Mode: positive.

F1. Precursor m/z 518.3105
132.1010: 215 (C6H14NO2+)
311.2915: 219
312.2944: 36
398.3607: 34
438.3541: 1000 (C24H49NNaO4+ (SO3 lost))
439.3564: 290
440.3591: 43
Assignment: C24H49NNaO7S+; most likely C24H49NO7S as [M+Na]+. No structure assigned. (p = 0.89). Retention time: 7.5 min.
Ranked candidates for C24H49NO7S [M+Na]+: CCCCCCCCCCCCCCCCCC(=O)OCCN(CCO)CCOS(=O)(=O)O (in silico) (0.21); not listed (0.79)

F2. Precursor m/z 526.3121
88.0402: 60 (C3H6NO2+)
98.9850: 64 (H4O4P+)
104.1075: 83 (C5H14NO+)
155.0086: 125
173.0207: 86 (C3H10O6P+)
184.0720: 457
311.2912: 36
341.3024: 1000 (C21H41O3+ (C3H8NO6P lost))
342.3064: 216
343.3105: 42
354.2978: 93 (C21H40NO3+ (C3H9O6P lost))
506.3593: 41
523.3310: 36
524.3711: 94
Assignment: A weak lead: LPS 18:0, C24H48NO9P, [M+H]+. (p = 0.57). Retention time: 7.3 min.

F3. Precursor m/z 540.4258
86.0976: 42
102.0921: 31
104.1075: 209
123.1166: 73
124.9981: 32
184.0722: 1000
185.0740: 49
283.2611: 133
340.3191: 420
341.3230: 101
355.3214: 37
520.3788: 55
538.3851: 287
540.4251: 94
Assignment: Small ions: 123.1166 C9H15+, 104.1075 C5H14NO+. Retention time: 7.3 min.

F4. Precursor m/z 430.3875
311.2928: 1000 (C20H39O2+ (C5H13NO2 lost))
312.2961: 225
313.2997: 24
430.3876: 123 (C25H52NO4+ precursor)
Assignment: [M]+ of C25H52NO4; a weak lead is bis(2-hydroxyethyl)-methyl-(2-octadecanoyloxyethyl)azanium, CCCCCCCCCCCCCCCCCC(=O)OCC[N+](C)(CCO)CCO or something close to it. (p = 0.62). Retention time: 7.3 min.
Ranked candidates: bis(2-hydroxyethyl)-methyl-(2-octadecanoyloxyethyl)azanium, CCCCCCCCCCCCCCCCCC(=O)OCC[N+](C)(CCO)CCO as [M]+ (0.62); 2-(2-prop-2-enoxyethoxy)ethyl octadecanoate, C=CCOCCOCCOC(=O)CCCCCCCCCCCCCCCCC as [M+NH4]+ (0.04); 2-[2-[2-(methylamino)ethoxy]ethoxy]ethyl octadecanoate, CCCCCCCCCCCCCCCCCC(=O)OCCOCCOCCNC as [M+H]+ (0.03); not listed (0.31)

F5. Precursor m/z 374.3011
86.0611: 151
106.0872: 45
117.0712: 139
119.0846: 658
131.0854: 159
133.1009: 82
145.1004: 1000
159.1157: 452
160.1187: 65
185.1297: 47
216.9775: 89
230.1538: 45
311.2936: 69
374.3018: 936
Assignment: Small ions: 133.1009 C10H13+, 131.0854 C10H11+, 86.0611 C4H8NO+. Retention time: 7.6 min.

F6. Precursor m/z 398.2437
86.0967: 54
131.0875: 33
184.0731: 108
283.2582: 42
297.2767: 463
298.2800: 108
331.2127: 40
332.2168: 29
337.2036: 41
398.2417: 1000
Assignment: Ion formula C26H33NNaO+; adduct and structure open. Another ion of the same compound would help confirm this. Retention time: 7.5 min.

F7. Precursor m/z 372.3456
70.0672: 54
88.0769: 306 (C4H10NO+)
106.0858: 232 (C4H12NO2+)
184.0723: 27
211.0261: 29
216.9771: 22
229.0374: 22
264.2677: 21
311.2924: 1000 (C20H39O2+ (C2H7NO lost))
312.2958: 225
313.2992: 21
372.3459: 154 (C22H46NO3+ precursor)
Assignment: [M+H]+ of C22H45NO3; a weak lead is N,N-bis(2-hydroxyethyl)octadecanamide, CCCCCCCCCCCCCCCCCC(=O)N(CCO)CCO or something close to it. Class: Fatty Acyls. (p = 0.51). Retention time: 7.3 min.
Ranked candidates for C22H45NO3 [M+H]+: N,N-bis(2-hydroxyethyl)octadecanamide, CCCCCCCCCCCCCCCCCC(=O)N(CCO)CCO (0.35); 2-(2-hydroxyethylamino)ethyl octadecanoate, CCCCCCCCCCCCCCCCCC(=O)OCCNCCO (0.04); not listed (0.61)

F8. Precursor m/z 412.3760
311.2925: 1000 (C20H39O2+ (C5H11NO lost))
312.2958: 198
313.2988: 26
412.3762: 128 (C25H50NO3+ precursor)
Assignment: Best ion formula, uncertain: C25H50NO3+. (p = 0.74). Retention time: 7.7 min.
Ranked candidates for C25H50NO3 [M]+: 2-(4-methylmorpholin-4-ium-4-yl)ethyl octadecanoate, CCCCCCCCCCCCCCCCCC(=O)OCC[N+]1(C)CCOCC1 (0.24); not listed (0.76)

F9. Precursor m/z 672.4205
146.9817: 44 (C2H5NaO4P+)
184.0720: 1000
185.0742: 72
283.2589: 38
284.2622: 37
311.2919: 224 (C20H39O2+)
312.2941: 68
478.3534: 39
489.3539: 144
490.3583: 65
504.2650: 70
613.3467: 106 (C30H55NaO9P+ (C3H9N lost))
669.6207: 38
672.4197: 102 (C33H64NNaO9P+ precursor)
Assignment: Best ion formula, uncertain: C33H64NNaO9P+. (p = 0.60). Retention time: 7.4 min.

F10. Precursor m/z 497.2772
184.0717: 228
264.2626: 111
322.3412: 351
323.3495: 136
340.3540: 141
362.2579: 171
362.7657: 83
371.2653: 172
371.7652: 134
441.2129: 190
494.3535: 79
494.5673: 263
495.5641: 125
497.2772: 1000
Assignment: Losses from the precursor: C4H8 to 441.2129. Retention time: 7.8 min.

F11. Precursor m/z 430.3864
146.1172: 54 (C7H16NO2+)
184.0733: 29
283.2601: 28
311.2923: 1000 (C20H39O2+ (C5H13NO2 lost))
312.2959: 232
313.2982: 32
428.3752: 24
430.3868: 114 (C25H52NO4+ precursor)
Assignment: [M]+ of C25H52NO4; a weak lead is bis(2-hydroxyethyl)-methyl-(2-octadecanoyloxyethyl)azanium, CCCCCCCCCCCCCCCCCC(=O)OCC[N+](C)(CCO)CCO or something close to it. (p = 0.62). Retention time: 7.7 min.
Ranked candidates: bis(2-hydroxyethyl)-methyl-(2-octadecanoyloxyethyl)azanium, CCCCCCCCCCCCCCCCCC(=O)OCC[N+](C)(CCO)CCO as [M]+ (0.62); 2-(2-prop-2-enoxyethoxy)ethyl octadecanoate, C=CCOCCOCCOC(=O)CCCCCCCCCCCCCCCCC as [M+NH4]+ (0.04); 2-[2-[2-(methylamino)ethoxy]ethoxy]ethyl octadecanoate, CCCCCCCCCCCCCCCCCC(=O)OCCOCCOCCNC as [M+H]+ (0.03); not listed (0.31)

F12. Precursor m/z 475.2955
147.1166: 30
175.0151: 27
184.0728: 31
251.0448: 986 (C12H12O4P+)
252.0480: 115
307.1069: 1000 (C16H20O4P+ (C12H24 lost))
308.1108: 192
309.1127: 28
311.2915: 87
312.2947: 28
363.1692: 833 (C20H28O4P+ (C8H16 lost))
364.1728: 193
419.2334: 66 (C24H36O4P+ (C4H8 lost))
420.2372: 31
Assignment: C28H44O4P+; most likely C28H43O4P as [M+H]+. No structure assigned. Class: Organic phosphoric acids and derivatives. (p = 0.89). Retention time: 7.7 min.
Ranked candidates for C28H43O4P [M+H]+: bis(2,4-ditert-butylphenyl) hydrogen phosphate, CC(C)(C)c1ccc(OP(=O)(O)Oc2ccc(C(C)(C)C)cc2C(C)(C)C)c(C(C)(C)C)c1 (0.30); bis(2,6-ditert-butylphenyl) hydrogen phosphate, CC(C)(C)c1cccc(C(C)(C)C)c1OP(=O)(O)Oc1c(C(C)(C)C)cccc1C(C)(C)C (0.07); CC(C)(C)CC(C)(C)c1ccc(OP(=O)(O)Oc2ccc(C(C)(C)CC(C)(C)C)cc2)cc1 (0.04); bis(3,5-ditert-butylphenyl) hydrogen phosphate, CC(C)(C)c1cc(OP(=O)(O)Oc2cc(C(C)(C)C)cc(C(C)(C)C)c2)cc(C(C)(C)C)c1 (0.03); not listed (0.56)

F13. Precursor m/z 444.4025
311.2921: 1000 (C20H39O2+ (C6H15NO2 lost))
312.2956: 221
313.2989: 23
325.3085: 23
444.4030: 125 (C26H54NO4+ precursor)
Assignment: Best ion formula, uncertain: C26H54NO4+. (p = 0.68). Retention time: 7.9 min.
Ranked candidates for C26H54NO4 [M]+: CCCCCCCCCCCCCCCCCC(=O)OCC[N+](C)(C)CCOCCO (in silico) (0.11); not listed (0.89)

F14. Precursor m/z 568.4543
81.0719: 24
102.0914: 80 (C5H12NO+)
123.1163: 154 (C9H15+)
124.1211: 27
184.0707: 25
311.2918: 250 (C20H39O2+)
312.2961: 64
328.3160: 35
368.3499: 1000 (C23H46NO2+)
369.3519: 307
370.3596: 28
394.3692: 56 (C25H48NO2+ (C8H14O4 lost))
506.3593: 22
568.4567: 354 (C33H62NO6+ precursor)
Assignment: C33H62NO6+; most likely C33H61NO6 as [M+H]+. No structure assigned. (p = 0.85). Retention time: 7.9 min.
Ranked candidates for C33H61NO6 [M+H]+: CCCCCCCCCCCCCCCCCC(=O)OCCN1C(C)(C)CC(OC(=O)CCC(=O)O)CC1(C)C (in silico) (0.21); not listed (0.79)

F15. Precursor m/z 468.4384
85.0666: 55
102.0925: 125 (C5H12NO+)
123.1161: 89 (C9H15+)
140.0665: 70
184.0713: 72
311.2926: 559 (C20H39O2+ (C9H19NO lost))
312.2950: 122
328.3159: 156
329.3193: 45
368.3496: 1000 (C23H46NO2+ (C6H12O lost))
369.3528: 292
412.3729: 44
466.5314: 39
468.4393: 606 (C29H58NO3+ precursor)
Assignment: [M+H]+ of C29H57NO3; a weak lead is CCCCCCCCCCCCCCCCCC(=O)OCCN1C(C)(C)CC(O)CC1(C)C or something close to it. Class: Fatty Acyls. (p = 0.62). Retention time: 7.8 min.
Ranked candidates for C29H57NO3 [M+H]+: CCCCCCCCCCCCCCCCCC(=O)OCCN1C(C)(C)CC(O)CC1(C)C (0.62); not listed (0.38)

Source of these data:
Organism or sample type: Mus musculus
MS platform: impact
Preparation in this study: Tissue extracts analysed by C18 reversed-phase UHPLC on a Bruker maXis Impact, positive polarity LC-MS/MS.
Treatment: GBS colonization
Method: C18 RP-UHPLC positive maXis Impact
Material: uterus
Repository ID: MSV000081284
